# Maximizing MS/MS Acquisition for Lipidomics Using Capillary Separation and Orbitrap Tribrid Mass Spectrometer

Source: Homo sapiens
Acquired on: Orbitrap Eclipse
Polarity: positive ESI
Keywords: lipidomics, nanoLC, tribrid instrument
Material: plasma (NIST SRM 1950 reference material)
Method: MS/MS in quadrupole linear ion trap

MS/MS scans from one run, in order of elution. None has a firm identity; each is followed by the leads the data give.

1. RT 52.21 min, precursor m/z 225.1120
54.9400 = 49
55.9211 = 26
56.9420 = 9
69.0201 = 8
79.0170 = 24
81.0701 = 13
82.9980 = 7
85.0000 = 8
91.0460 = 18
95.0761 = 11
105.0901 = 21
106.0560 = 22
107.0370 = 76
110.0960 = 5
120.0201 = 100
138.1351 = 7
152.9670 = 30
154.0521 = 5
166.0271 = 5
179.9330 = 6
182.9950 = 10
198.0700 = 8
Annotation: The ion is C12H17O4+. A better scan would help confirm this. Some main peaks are unassigned, so the spectrum may be mixed.

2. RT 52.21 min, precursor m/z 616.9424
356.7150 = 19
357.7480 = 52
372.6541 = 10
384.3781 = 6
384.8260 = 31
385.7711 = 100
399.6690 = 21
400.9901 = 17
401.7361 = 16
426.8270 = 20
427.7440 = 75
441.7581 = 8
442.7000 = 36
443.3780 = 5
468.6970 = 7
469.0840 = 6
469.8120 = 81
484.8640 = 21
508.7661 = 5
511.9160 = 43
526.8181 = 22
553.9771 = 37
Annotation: Reads as inorganic or metal-containing ion. Confidence 0.65.

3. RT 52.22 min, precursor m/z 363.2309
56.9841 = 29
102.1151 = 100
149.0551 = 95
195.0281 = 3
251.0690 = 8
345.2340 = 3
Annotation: Candidate ion formulas, none certain: C17H35N2O4S+, score 0.08.

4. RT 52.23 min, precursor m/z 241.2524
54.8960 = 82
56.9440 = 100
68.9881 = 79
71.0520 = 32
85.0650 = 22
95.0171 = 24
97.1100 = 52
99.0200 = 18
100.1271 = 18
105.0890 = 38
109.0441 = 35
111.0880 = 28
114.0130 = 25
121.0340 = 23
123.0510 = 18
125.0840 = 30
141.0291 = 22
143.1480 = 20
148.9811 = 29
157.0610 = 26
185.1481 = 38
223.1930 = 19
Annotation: Tentative composition C16H33O+. Some main peaks are unassigned, so the spectrum may be mixed.

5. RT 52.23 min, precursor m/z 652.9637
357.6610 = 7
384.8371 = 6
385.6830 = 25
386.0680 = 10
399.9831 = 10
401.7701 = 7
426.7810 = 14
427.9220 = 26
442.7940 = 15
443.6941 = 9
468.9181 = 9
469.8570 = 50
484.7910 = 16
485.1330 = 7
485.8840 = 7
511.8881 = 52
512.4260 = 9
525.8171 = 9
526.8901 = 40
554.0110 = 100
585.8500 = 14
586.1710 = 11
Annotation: Reads as inorganic or metal-containing ion. Confidence 0.65.

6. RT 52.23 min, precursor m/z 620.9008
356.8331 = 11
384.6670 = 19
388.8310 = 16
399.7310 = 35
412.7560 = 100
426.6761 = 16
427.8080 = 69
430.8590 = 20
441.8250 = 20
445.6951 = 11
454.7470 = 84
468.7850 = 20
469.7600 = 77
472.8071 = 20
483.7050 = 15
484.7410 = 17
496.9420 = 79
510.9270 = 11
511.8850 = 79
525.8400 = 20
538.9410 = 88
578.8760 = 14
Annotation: Reads as inorganic or metal-containing ion. Confidence 0.65.

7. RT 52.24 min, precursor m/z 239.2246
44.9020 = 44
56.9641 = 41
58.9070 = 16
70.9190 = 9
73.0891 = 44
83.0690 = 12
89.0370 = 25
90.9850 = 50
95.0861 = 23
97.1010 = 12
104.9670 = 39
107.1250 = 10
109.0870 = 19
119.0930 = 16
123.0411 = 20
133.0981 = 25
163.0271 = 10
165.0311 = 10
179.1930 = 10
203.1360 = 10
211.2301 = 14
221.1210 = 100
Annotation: Precursor loses CO to 211.2301.

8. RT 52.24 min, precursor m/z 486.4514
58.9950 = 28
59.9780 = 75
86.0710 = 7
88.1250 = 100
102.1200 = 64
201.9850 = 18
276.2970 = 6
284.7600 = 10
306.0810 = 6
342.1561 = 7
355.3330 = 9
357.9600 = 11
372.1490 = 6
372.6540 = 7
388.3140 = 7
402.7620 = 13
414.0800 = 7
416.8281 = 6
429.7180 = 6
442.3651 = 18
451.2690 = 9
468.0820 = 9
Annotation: Tentative composition C29H60NO4+. Some main peaks are unassigned, so the spectrum may be mixed.
